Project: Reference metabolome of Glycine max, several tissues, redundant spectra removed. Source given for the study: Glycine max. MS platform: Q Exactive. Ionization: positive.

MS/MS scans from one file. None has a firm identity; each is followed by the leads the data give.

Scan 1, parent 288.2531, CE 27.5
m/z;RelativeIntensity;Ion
288.2528;77;precursor
270.2424;4;
242.2474;31;C15H32NO+ loss of CH2O2
127.0387;10;
120.0653;7;C4H10NO3+
102.0546;6;C4H8NO2+
92.1022;3;
88.0755;100;C4H10NO+
85.1011;3;
74.0599;41;C3H8NO+
71.0855;10;C5H11+
57.0701;24;C4H9+
56.0497;20;C3H6N+
Ion C16H34NO3+, likely [M+H]+ of C16H33NO3; structure open. Likely class: Carboxylic acids and derivatives.
Candidates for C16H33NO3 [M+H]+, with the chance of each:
  2-[dodecyl(2-hydroxyethyl)amino]acetic acid, CCCCCCCCCCCCN(CCO)CC(=O)O (0.25)
  not listed (0.75)

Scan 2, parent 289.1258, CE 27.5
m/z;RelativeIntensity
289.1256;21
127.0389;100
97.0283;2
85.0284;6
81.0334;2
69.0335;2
Tentative formulas, best first: C11H22NaO7+ (94% of fragment height). Top candidate: [M+Na]+ of C11H22O7. Under C11H22NaO7+: main product ions: 127.0389 C6H7O3+, 85.0284 C4H5O2+.

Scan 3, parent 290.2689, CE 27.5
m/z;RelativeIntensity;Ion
290.2686;100;precursor
246.2421;10;C14H32NO2+ loss of C2H4O
150.1124;30;C6H16NO3+
132.1018;37;C6H14NO2+
128.0421;3;
127.0389;3;
118.0857;5;C5H12NO2+
114.0913;10;C6H12NO+
106.0859;5;C4H12NO2+
88.0756;32;C4H10NO+
84.0807;4;C5H10N+
71.0855;3;C5H11+
70.0651;30;C4H8N+
57.0702;18;C4H9+
Tentatively decyl-tris(2-hydroxyethyl)azanium, CCCCCCCCCC[N+](CCO)(CCO)CCO or a related isomer (C16H36NO3, [M]+).
Candidates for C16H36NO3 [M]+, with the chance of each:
  decyl-tris(2-hydroxyethyl)azanium, CCCCCCCCCC[N+](CCO)(CCO)CCO (0.52)
  not listed (0.48)

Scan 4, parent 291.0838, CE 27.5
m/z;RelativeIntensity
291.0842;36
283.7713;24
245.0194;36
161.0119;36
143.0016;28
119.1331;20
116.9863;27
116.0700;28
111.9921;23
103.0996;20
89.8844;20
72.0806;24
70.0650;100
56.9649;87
Fragments with one fitting formula: 116.0700 C5H10NO2+, 72.0806 C4H10N+, 70.0650 C4H8N+. Commonly read as 70.0650 (proline immonium), though other structures fit.

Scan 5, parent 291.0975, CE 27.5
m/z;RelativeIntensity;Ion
245.0916;38;C13H13N2O3+ loss of CH2O2
227.0811;26;C13H11N2O2+ loss of CH2O2 + H2O
200.0704;9;C12H10NO2+ loss of C2H5NO3
188.0702;23;C11H10NO2+
185.0706;50;C11H9N2O+
184.0757;14;C12H10NO+
170.0598;34;C11H8NO+
160.0756;9;C10H10NO+
159.0915;100;C10H11N2+
146.0600;23;C9H8NO+
142.0651;14;C10H8N+
132.0806;54;C9H10N+
130.0650;96;C9H8N+
118.0649;18;C8H8N+
Tentatively Malonyltryptophan, O=C(O)CC(=O)NC(Cc1c[nH]c2ccccc12)C(=O)O (C14H14N2O5, [M+H]+). Likely class: Carboxylic acids and derivatives.
Candidates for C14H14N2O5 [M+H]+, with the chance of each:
  Malonyltryptophan, O=C(O)CC(=O)NC(Cc1c[nH]c2ccccc12)C(=O)O (0.68)
  not listed (0.32)

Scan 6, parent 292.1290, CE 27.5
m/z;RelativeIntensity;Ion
292.1287;14;precursor
246.1226;4;C13H16N3O2+ loss of CH2O2
205.0970;26;C11H13N2O2+ loss of C3H5NO2
188.0703;100;C11H10NO2+
170.0600;8;C11H8NO+
159.0913;15;C10H11N2+
146.0598;76;C9H8NO+
144.0806;19;C10H10N+
132.0805;17;C9H10N+
130.0650;13;C9H8N+
118.0648;16;C8H8N+
115.0496;7;C4H7N2O2+
85.0393;6;C3H5N2O+
60.0445;39;C2H6NO+
[M+H]+ of C14H17N3O4; probably NC(CO)C(=O)NC(Cc1c[nH]c2ccccc12)C(=O)O or a near isomer. Likely class: Carboxylic acids and derivatives.
Candidates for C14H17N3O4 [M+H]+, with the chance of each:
  NC(CO)C(=O)NC(Cc1c[nH]c2ccccc12)C(=O)O (0.74)
  not listed (0.26)

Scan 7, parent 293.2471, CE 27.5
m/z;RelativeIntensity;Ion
293.2466;11;precursor
131.0851;5;C10H11+
123.1168;5;C9H15+
121.1009;10;C9H13+
109.1011;19;C8H13+
107.0854;12;C8H11+
95.0853;71;C7H11+
93.0696;18;C7H9+
81.0698;85;C6H9+
79.0542;22;C6H7+
69.0697;13;C5H9+
67.0543;100;C5H7+
57.0701;9;C4H9+
55.0544;14;C4H7+
A weak lead: FA 18:3 methyl ester, C19H32O2, [M+H]+.

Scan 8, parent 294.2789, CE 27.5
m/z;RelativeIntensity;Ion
294.2778;33;precursor
114.0911;11;C6H12NO+
109.1010;13;C8H13+
100.0754;13;C5H10NO+
97.1009;14;C7H13+
95.0853;35;C7H11+
83.0853;29;C6H11+
81.0697;37;C6H9+
79.0539;9;C6H7+
69.0698;67;C5H9+
67.0543;30;C5H7+
58.0289;100;C2H4NO+
57.0701;18;C4H9+
55.0545;79;C4H7+
Probably FA 18:2 amide of methylamine, C19H35NO, as [M+H]+.

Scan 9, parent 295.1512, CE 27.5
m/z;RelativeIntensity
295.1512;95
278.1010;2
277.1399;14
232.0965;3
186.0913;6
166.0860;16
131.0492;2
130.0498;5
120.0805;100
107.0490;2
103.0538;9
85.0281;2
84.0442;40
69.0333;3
Losses from the precursor: H2O to 277.1399. Fragments with one fitting formula: 120.0805 C8H10N+, 103.0538 C8H7+, 84.0442 C4H6NO+. Commonly read as 120.0805 (phenylalanine immonium), 84.0442 (glutamate or glutamine fragment), though other structures fit.

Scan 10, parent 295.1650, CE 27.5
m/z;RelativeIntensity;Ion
295.1648;3;precursor
277.1179;4;
231.1124;3;
186.0904;4;
182.0811;4;C9H12NO3+
166.0859;11;C9H12NO2+
165.0544;4;
136.0753;8;C8H10NO+
120.0805;67;C8H10N+
103.0539;6;C8H7+
102.0547;4;
86.0962;100;C5H12N+
84.0443;32;C4H6NO+
69.0699;16;C5H9+
Ion C15H23N2O4+, likely [M+H]+ of C15H22N2O4; structure open. Likely class: Carboxylic acids and derivatives.
Candidates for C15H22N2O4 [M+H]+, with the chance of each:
  H-Leu-Tyr-OH, CC(C)CC(N)C(=O)NC(Cc1ccc(O)cc1)C(=O)O (0.19)
  Ile-Tyr, CCC(C)C(N)C(=O)NC(Cc1ccc(O)cc1)C(=O)O (0.06)
  not listed (0.75)

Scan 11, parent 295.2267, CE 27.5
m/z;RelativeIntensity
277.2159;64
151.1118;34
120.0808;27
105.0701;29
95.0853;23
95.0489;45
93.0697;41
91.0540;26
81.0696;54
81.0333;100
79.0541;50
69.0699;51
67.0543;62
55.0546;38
Losses from the precursor: H2O to 277.2159. Fragments with one fitting formula: 151.1118 C10H15O+, 105.0701 C8H9+, 95.0853 C7H11+, 95.0489 C6H7O+, 93.0697 C7H9+, 91.0540 C7H7+, 81.0696 C6H9+, 81.0333 C5H5O+, 79.0541 C6H7+, 69.0699 C5H9+, 67.0543 C5H7+, 55.0546 C4H7+. Commonly read as 91.0540 (benzyl or tropylium), though other structures fit.

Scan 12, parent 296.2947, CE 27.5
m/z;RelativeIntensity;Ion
296.2943;63;precursor
128.1067;10;C7H14NO+
114.0911;7;C6H12NO+
100.0754;11;C5H10NO+
97.1009;12;C7H13+
85.1010;5;C6H13+
83.0854;17;C6H11+
81.0695;12;C6H9+
71.0854;18;C5H11+
69.0699;40;C5H9+
67.0542;5;C5H7+
58.0290;100;C2H4NO+
57.0702;40;C4H9+
55.0546;28;C4H7+
A weak lead: FA 18:1 amide of methylamine, C19H37NO, [M+H]+.

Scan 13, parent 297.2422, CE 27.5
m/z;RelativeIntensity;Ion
279.2301;41;
109.1010;31;C8H13+
107.0853;40;C8H11+
99.0802;31;C6H11O+
95.0854;76;C7H11+
93.0695;51;C7H9+
83.0853;31;C6H11+
81.0697;98;C6H9+
79.0542;53;C6H7+
71.0855;77;C5H11+
69.0699;67;C5H9+
67.0543;100;C5H7+
57.0701;32;C4H9+
55.0545;88;C4H7+
A weak lead: FA 18:2;O, C18H32O3, [M+H]+.

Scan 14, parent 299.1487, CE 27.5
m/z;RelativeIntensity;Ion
135.0804;46;C9H11O+
134.9962;13;
129.0545;21;C6H9O3+
119.0854;10;C9H11+
111.0442;14;C6H7O2+
109.0646;11;C7H9O+
107.0854;100;C8H11+
105.0699;14;C8H9+
91.0540;17;C7H7+
85.0283;37;C4H5O2+
83.0491;28;C5H7O+
69.0335;89;C4H5O+
57.0338;14;C3H5O+
55.0546;16;C4H7+
Ion C15H23O6+, likely [M+H]+ of C15H22O6; structure open.

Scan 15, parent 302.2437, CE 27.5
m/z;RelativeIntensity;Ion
302.2428;9;precursor
243.1700;100;C12H23N2O3+ loss of C3H9N
215.1751;5;C11H23N2O2+ loss of C4H9NO
199.1442;7;C10H19N2O2+
197.1649;7;C11H21N2O+
184.0964;10;
156.1017;5;C8H14NO2+
138.0912;5;C8H12NO+
112.1118;4;
110.0962;4;C7H12N+
95.0853;3;
84.0807;15;C5H10N+
60.0810;19;C3H10N+
58.0653;6;C3H8N+
Best ion formula, uncertain: C15H32N3O3+.

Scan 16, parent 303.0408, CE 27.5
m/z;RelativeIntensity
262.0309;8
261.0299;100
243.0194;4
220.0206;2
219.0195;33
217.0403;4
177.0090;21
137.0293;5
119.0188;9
Losses from the precursor: C2H2O to 261.0299. Tentative formulas, best first: C12H12N2NaO4S+ (73% of fragment height).

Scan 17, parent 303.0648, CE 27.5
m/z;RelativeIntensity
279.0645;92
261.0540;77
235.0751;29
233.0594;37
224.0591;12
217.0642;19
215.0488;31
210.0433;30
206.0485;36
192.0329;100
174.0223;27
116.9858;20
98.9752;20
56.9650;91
Likely calcium adduct ion: CaC13H15N2O4+.

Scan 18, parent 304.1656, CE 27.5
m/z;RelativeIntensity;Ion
304.1661;12;precursor
287.1387;24;C16H19N2O3+ loss of NH3
205.0970;24;C11H13N2O2+ loss of C5H9NO
188.0704;68;C11H10NO2+
170.0599;22;C11H8NO+
159.0916;84;C10H11N2+
146.0600;47;C9H8NO+
144.0808;47;C10H10N+
132.0807;65;C9H10N+
130.0650;25;C9H8N+
118.0651;11;C8H8N+
86.0963;10;C5H12N+
72.0807;100;C4H10N+
55.0546;20;C4H7+
[M+H]+ of C16H21N3O3; probably Val-trp, CC(C)C(N)C(=O)NC(Cc1c[nH]c2ccccc12)C(=O)O or a near isomer. Likely class: Carboxylic acids and derivatives.
Candidates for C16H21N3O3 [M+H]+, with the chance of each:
  Val-trp, CC(C)C(N)C(=O)NC(Cc1c[nH]c2ccccc12)C(=O)O (0.73)
  tryptophylvaline, CC(C)C(NC(=O)C(N)Cc1c[nH]c2ccccc12)C(=O)O (0.04)
  2-(2-aminopentanoylamino)-3-(1H-indol-3-yl)propanoic acid, CCCC(N)C(=O)NC(Cc1c[nH]c2ccccc12)C(=O)O (0.03)
  not listed (0.20)

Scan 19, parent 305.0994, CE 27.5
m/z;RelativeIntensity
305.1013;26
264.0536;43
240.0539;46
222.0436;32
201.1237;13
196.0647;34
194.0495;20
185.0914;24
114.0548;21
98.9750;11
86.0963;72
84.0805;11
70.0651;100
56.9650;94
Fragments with one fitting formula: 114.0548 C5H8NO2+, 86.0963 C5H12N+, 84.0805 C5H10N+, 70.0651 C4H8N+. Commonly read as 86.0963 (leucine or isoleucine immonium), 70.0651 (proline immonium), though other structures fit.

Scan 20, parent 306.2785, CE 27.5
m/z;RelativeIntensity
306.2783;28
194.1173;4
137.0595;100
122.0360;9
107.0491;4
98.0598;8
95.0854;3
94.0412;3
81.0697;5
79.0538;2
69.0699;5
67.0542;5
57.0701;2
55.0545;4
Fragments with one fitting formula: 98.0598 C5H8NO+, 81.0697 C6H9+, 69.0699 C5H9+.

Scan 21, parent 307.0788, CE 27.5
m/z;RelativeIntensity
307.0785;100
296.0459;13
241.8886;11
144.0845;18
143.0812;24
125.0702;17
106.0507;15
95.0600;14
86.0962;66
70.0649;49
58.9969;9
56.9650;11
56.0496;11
Fragments with one fitting formula: 143.0812 C6H11N2O2+, 95.0600 C5H7N2+, 86.0962 C5H12N+, 70.0649 C4H8N+, 56.0496 C3H6N+. Commonly read as 86.0962 (leucine or isoleucine immonium), 70.0649 (proline immonium), though other structures fit.

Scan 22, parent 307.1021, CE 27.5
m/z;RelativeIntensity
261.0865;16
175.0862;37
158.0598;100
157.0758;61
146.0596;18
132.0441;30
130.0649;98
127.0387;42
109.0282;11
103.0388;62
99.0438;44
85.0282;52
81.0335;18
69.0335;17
Best ion formula, uncertain: C12H19O9+. The call may need more than this one scan. Some main peaks are unassigned, so the spectrum may be mixed.

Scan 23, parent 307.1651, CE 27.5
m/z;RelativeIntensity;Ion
307.1646;2;precursor
289.1543;3;
182.0809;13;C9H12NO3+
170.0812;2;
164.0703;100;C9H10NO2+
152.0704;14;C8H10NO2+
140.0704;4;
138.0912;70;C8H12NO+
136.0756;92;C8H10NO+
126.0911;5;C7H12NO+
124.0755;12;C7H10NO+
123.0677;2;
93.0697;3;
91.0540;2;
Best ion formula, uncertain: C16H23N2O4+. The call may need more than this one scan.

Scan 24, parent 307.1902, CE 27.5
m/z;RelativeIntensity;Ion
289.1793;100;C18H25O3+ loss of H2O
271.1694;35;C18H23O2+ loss of 2 H2O
159.0805;49;C11H11O+
117.0695;38;C9H9+
107.0853;38;C8H11+
107.0490;38;C7H7O+
97.1012;48;C7H13+
93.0697;32;C7H9+
91.0539;50;C7H7+
81.0697;64;C6H9+
79.0540;90;C6H7+
67.0543;46;C5H7+
57.0338;92;C3H5O+
55.0546;97;C4H7+
A weak lead: FA 18:5;O2, C18H26O4, [M+H]+.

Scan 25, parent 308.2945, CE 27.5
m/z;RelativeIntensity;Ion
308.2942;49;precursor
128.1068;12;C7H14NO+
114.0909;17;C6H12NO+
109.1011;16;C8H13+
100.0755;12;C5H10NO+
97.1011;14;C7H13+
95.0853;41;C7H11+
83.0854;30;C6H11+
81.0698;49;C6H9+
72.0443;100;C3H6NO+
69.0699;77;C5H9+
67.0543;36;C5H7+
57.0701;17;C4H9+
55.0545;90;C4H7+
A weak lead: FA 18:2 amide of dimethylamine, C20H37NO, [M+H]+.

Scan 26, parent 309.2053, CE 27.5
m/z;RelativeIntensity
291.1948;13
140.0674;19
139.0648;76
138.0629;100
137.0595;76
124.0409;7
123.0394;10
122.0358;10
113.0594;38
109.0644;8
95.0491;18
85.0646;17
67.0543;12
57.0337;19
Losses from the precursor: H2O to 291.1948. Fragments with one fitting formula: 113.0594 C6H9O2+, 109.0644 C7H9O+, 95.0491 C6H7O+, 85.0646 C5H9O+, 67.0543 C5H7+, 57.0337 C3H5O+.

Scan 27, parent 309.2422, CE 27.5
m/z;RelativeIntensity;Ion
309.2419;100;precursor
291.2312;21;C19H31O2+ loss of H2O
165.1270;17;C11H17O+
109.0647;12;C7H9O+
107.0854;18;C8H11+
105.0696;10;C8H9+
95.0853;30;C7H11+
93.0696;26;C7H9+
81.0698;37;C6H9+
79.0541;14;C6H7+
71.0855;21;C5H11+
69.0699;22;C5H9+
67.0543;20;C5H7+
55.0545;25;C4H7+
A weak lead: MG 16:2, C19H34O4, [M+H-H2O]+.

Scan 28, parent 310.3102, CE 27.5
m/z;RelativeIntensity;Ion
310.3096;51;precursor
142.1225;3;
128.1067;4;
114.0913;9;C6H12NO+
97.1010;3;
83.0854;4;C6H11+
72.0443;100;C3H6NO+
69.0699;8;C5H9+
57.0700;5;C4H9+
55.0545;7;C4H7+
Probably FA 18:1 amide of dimethylamine, C20H39NO, as [M+H]+.

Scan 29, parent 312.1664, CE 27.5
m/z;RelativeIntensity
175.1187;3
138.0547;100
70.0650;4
Fragments with one fitting formula: 138.0547 C7H8NO2+.
